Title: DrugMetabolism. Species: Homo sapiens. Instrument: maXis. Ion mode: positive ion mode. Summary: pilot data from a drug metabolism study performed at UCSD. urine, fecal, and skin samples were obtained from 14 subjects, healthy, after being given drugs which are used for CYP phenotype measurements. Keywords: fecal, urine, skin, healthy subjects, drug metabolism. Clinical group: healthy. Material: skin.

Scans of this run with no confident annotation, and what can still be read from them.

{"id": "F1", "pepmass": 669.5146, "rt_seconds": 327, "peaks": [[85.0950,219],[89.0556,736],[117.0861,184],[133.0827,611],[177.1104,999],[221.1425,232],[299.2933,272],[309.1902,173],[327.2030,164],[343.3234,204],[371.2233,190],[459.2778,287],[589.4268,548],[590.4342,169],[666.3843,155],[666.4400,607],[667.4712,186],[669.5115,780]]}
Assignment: Peaks explained: 589.4268 C32H61O9+, 459.2778 C20H43O11+, 177.1104 C8H17O4+. Ion C35H73O11+, likely [M+H]+ of C35H72O11; structure open.

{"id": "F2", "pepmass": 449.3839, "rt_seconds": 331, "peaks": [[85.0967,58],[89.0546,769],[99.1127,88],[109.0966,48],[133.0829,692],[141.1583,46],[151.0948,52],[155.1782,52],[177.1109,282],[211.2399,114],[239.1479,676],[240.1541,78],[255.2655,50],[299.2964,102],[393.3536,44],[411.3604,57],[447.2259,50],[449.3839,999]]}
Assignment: Tentative composition C25H53O6+. A better scan would help confirm this.

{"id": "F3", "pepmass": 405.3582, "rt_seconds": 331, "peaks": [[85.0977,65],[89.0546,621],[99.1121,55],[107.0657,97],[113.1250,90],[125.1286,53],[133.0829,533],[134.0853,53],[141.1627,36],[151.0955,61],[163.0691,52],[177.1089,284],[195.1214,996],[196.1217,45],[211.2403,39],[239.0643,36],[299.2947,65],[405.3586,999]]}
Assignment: Ion formula C23H49O5+; adduct and structure open. A better scan would help confirm this.

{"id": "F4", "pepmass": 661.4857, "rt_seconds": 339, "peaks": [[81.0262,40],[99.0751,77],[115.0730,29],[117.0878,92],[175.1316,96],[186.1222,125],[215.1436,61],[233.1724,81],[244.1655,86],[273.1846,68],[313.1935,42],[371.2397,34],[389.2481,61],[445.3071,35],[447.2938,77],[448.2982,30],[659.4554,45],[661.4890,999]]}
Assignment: Ion C34H70NaO10+, likely [M+Na]+ of C34H70O10; structure open. Class: Organooxygen compounds. This ion alone may not settle the call. (p = 0.86)

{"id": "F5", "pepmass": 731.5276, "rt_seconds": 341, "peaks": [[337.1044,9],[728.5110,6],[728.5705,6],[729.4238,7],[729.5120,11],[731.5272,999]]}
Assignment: Tentative composition C38H76NaO11+. This ion alone may not settle the call.

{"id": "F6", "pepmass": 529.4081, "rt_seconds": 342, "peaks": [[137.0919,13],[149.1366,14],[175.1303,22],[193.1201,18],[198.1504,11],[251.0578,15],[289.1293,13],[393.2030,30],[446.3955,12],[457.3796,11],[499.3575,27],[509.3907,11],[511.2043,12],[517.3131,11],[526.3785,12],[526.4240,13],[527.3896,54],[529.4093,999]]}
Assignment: Ion formula C28H58NaO7+; adduct and structure open. This ion alone may not settle the call.

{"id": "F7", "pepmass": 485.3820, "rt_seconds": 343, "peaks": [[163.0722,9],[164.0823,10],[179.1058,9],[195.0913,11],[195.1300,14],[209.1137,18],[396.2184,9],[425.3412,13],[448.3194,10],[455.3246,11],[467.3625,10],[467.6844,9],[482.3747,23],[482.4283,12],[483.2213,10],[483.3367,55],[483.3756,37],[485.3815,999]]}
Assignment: Ion formula C26H54NaO6+; adduct and structure open. This ion alone may not settle the call.

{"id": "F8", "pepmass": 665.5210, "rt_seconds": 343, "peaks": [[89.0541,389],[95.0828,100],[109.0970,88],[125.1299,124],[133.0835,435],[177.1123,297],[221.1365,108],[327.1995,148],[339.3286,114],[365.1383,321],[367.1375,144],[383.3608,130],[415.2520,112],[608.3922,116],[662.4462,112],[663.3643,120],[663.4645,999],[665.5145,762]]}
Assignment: Tentative composition C36H73O10+. A better scan would help confirm this.

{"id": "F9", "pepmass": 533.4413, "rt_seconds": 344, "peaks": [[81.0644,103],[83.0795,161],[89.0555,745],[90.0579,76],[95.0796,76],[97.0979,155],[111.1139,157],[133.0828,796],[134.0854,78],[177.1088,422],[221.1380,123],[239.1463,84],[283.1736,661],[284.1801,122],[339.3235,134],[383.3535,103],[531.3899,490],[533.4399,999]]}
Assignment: Ion C30H61O7+, likely [M+H]+ of C30H60O7; structure open. Some main peaks are unassigned, so the spectrum may be mixed.

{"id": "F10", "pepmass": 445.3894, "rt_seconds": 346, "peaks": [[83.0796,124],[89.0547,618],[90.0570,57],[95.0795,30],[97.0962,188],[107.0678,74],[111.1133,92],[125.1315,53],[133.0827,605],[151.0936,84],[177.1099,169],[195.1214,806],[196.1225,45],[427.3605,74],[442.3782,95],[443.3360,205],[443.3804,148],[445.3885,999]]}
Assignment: [M+H]+ of C26H52O5; a weak lead is 2-[2-[2-(2-octadec-9-enoxyethoxy)ethoxy]ethoxy]ethanol, CCCCCCCCC=CCCCCCCCCOCCOCCOCCOCCO or something close to it.

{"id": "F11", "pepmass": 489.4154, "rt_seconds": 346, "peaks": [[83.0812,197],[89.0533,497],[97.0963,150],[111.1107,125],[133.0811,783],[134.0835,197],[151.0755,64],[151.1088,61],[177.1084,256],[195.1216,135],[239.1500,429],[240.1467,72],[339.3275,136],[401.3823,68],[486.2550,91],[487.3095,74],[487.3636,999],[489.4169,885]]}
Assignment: Tentative composition C28H57O6+. Some main peaks are unassigned, so the spectrum may be mixed.

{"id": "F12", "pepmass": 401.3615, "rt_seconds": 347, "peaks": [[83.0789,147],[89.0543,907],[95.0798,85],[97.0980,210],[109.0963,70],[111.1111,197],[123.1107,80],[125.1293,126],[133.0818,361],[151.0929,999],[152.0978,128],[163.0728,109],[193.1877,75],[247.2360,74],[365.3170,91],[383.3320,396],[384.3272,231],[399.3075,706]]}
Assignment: Tentative composition C24H49O4+.

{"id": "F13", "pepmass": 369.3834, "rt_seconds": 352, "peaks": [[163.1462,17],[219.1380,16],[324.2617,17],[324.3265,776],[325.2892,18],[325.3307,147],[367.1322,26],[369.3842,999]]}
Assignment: Mass differences fit C2H7N to 324.3265. Tentative composition C23H49N2O+. (p = 0.68).
Candidates for C23H48N2O [M+H]+, with the chance of each: Stearamidopropyl dimethylamine, CCCCCCCCCCCCCCCCCC(=O)NCCCN(C)C 0.33; N-[3-(dimethylamino)propyl]-16-methylheptadecanamide, CC(C)CCCCCCCCCCCCCCC(=O)NCCCN(C)C 0.19; N-[1-(dimethylamino)propan-2-yl]octadecanamide, CCCCCCCCCCCCCCCCCC(=O)NC(C)CN(C)C 0.03; none of these 0.45

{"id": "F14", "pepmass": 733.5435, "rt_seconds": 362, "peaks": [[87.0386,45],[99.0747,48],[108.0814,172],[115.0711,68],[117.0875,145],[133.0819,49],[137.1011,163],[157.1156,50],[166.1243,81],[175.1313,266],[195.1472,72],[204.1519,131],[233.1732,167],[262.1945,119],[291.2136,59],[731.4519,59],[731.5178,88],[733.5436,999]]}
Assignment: Tentative composition C38H78NaO11+. This ion alone may not settle the call.

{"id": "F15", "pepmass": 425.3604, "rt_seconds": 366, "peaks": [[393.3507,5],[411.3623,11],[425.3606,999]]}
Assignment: Tentative composition C24H50NaO4+. This ion alone may not settle the call.

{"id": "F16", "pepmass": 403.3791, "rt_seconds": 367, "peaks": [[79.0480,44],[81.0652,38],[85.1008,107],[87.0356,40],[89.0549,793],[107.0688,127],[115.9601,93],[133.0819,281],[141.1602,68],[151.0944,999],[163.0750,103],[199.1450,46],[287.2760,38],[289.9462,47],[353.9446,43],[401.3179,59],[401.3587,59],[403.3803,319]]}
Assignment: Ion C24H51O4+, likely [M+H]+ of C24H50O4; structure open. A better scan would help confirm this. (p = 0.77).
Candidates for C24H50O4 [M+H]+, with the chance of each: 2-[2-(2-octadecoxyethoxy)ethoxy]ethanol, CCCCCCCCCCCCCCCCCCOCCOCCOCCO 0.29; 1-[2-[2-(2-nonoxyethoxy)ethoxy]ethoxy]nonane, CCCCCCCCCOCCOCCOCCOCCCCCCCCC 0.03; none of these 0.68

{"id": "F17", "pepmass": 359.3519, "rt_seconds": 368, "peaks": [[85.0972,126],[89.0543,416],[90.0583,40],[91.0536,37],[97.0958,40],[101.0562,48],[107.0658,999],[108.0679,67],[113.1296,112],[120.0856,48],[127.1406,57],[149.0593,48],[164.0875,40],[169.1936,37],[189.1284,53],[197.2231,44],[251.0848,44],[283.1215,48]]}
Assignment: Ion formula C22H47O3+; adduct and structure open. A better scan would help confirm this. Some main peaks are unassigned, so the spectrum may be mixed.

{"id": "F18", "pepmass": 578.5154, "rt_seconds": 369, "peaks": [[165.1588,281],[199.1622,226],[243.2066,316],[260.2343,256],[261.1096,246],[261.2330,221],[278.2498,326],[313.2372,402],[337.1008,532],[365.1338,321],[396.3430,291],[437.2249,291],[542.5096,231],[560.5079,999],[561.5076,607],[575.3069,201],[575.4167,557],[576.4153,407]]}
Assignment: Tentative composition C36H68NO4+.

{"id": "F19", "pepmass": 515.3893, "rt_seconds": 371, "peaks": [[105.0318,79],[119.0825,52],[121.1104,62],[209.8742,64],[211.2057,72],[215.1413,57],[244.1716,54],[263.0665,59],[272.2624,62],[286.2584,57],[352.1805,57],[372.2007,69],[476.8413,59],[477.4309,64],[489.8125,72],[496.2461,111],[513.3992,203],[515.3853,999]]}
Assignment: Tentative composition C27H56NaO7+. This ion alone may not settle the call.

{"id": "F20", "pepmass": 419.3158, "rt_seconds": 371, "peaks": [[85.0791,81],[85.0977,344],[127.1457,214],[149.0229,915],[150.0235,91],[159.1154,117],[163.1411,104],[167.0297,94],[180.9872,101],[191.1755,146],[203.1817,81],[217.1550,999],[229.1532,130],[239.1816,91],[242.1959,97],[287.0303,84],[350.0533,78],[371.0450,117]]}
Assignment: Main product ions: 159.1154 C12H15+, 149.0229 C8H5O3+. Tentative composition C26H43O4+. Some main peaks are unassigned, so the spectrum may be mixed.

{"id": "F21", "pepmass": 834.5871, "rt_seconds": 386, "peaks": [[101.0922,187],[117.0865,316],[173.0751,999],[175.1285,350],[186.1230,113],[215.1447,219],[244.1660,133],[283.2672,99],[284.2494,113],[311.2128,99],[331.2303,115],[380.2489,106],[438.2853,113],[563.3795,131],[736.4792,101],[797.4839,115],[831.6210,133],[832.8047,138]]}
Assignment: Tentative composition C48H83NO8P+. The selected precursor is its M+2 isotope peak.

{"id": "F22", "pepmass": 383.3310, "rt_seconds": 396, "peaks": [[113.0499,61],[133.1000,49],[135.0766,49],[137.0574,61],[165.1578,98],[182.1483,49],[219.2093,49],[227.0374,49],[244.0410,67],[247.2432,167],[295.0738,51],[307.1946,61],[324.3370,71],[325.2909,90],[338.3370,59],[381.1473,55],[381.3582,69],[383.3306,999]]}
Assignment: Tentative composition C27H43O+. A better scan would help confirm this.

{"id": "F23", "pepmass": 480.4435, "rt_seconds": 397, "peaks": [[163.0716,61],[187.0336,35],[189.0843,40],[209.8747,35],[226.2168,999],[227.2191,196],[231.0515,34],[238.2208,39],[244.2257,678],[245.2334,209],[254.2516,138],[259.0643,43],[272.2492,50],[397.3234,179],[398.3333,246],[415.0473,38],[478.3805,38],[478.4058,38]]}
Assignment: Tentative composition C30H58NO3+. A better scan would help confirm this. (p = 0.72)

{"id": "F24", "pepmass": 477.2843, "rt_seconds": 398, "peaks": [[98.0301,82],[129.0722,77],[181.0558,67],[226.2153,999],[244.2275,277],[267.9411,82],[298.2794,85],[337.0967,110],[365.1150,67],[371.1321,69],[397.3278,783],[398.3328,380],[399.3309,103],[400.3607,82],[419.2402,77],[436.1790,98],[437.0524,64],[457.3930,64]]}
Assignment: Mass differences fit SO3 to 397.3278. Tentative composition C22H46NaO7S+. A better scan would help confirm this. Some main peaks are unassigned, so the spectrum may be mixed.

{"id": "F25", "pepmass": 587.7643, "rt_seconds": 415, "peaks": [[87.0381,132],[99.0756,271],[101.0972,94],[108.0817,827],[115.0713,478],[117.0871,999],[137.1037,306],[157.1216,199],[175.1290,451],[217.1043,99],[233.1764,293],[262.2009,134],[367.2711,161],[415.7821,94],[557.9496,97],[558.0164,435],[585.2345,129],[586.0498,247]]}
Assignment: Small ions: 108.0817 C7H10N+, 101.0972 C6H13O+. No confident formula. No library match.
